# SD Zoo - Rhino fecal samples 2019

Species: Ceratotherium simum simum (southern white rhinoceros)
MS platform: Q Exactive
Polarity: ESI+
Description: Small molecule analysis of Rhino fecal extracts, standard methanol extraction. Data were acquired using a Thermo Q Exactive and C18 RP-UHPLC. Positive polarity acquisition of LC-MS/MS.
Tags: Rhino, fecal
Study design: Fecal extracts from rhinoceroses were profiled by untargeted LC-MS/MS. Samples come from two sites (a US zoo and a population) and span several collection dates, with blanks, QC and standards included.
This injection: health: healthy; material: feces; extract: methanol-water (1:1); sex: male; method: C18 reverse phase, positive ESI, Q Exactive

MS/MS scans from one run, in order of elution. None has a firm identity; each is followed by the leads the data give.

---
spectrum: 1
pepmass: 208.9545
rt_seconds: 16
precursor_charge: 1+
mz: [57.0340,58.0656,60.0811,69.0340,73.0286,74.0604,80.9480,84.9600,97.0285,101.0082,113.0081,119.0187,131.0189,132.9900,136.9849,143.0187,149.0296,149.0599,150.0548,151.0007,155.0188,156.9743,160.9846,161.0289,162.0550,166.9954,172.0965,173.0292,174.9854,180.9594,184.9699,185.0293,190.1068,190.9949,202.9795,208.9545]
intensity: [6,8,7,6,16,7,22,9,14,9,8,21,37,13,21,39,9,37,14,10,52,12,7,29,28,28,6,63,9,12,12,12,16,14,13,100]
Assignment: Precursor loses CO to 180.9594.

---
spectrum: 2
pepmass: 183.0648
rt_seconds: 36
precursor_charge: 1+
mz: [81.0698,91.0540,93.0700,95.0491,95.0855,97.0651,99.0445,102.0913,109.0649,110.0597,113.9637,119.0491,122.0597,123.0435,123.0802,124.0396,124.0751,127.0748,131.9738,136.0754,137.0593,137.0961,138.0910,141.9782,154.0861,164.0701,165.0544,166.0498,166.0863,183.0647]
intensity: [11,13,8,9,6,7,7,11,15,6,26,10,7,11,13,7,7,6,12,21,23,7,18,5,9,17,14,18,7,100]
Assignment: Composition C9H11O4+; not identified further.

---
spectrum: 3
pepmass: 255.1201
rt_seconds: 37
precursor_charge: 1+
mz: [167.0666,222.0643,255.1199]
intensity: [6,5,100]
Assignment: Best ion formula, uncertain: C11H20NaO5+. This ion alone may not settle the call.
